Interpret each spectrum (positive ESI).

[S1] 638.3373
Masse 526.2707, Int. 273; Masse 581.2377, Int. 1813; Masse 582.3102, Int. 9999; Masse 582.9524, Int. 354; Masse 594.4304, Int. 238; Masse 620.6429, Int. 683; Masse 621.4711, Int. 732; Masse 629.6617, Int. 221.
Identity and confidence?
Ranked ion formulas (unconfirmed): C29H52NO14+, score 0.14. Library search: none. Eluted at 39.7 min.

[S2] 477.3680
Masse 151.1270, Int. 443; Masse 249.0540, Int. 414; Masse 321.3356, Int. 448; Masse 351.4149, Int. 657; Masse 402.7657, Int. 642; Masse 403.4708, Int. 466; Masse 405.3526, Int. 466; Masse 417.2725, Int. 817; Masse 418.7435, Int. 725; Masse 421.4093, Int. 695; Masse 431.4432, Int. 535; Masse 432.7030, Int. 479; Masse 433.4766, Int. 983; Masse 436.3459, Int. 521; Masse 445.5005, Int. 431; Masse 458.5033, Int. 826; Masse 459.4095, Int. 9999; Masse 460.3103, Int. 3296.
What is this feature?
Ion formula probably C28H49N2O4+. This scan alone may not settle the call. Eluted at 40.5 min.

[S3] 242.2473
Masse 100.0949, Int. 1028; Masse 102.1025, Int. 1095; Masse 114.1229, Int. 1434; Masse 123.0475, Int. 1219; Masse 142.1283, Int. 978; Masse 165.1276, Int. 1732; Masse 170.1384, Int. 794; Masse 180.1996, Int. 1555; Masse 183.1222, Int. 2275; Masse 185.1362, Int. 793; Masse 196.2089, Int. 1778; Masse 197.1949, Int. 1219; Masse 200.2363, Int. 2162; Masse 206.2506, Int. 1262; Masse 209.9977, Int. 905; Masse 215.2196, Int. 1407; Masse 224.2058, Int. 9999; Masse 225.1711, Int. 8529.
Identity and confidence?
Ion formula probably C15H32NO+. Much of the strong signal is not assigned to this ion. Eluted at 36.8 min.

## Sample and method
Sample origin: Homo sapiens
Mass spectrometer: LTQ Orbitrap Velos
Study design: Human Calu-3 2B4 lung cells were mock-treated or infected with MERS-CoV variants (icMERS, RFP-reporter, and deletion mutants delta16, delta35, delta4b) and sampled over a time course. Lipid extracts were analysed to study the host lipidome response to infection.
Sample: treatment: MERS-CoV delta35 mutant infection; method: lipidomics, positive mode; material: Calu-3 2B4 cells; time: 12 hours
Study: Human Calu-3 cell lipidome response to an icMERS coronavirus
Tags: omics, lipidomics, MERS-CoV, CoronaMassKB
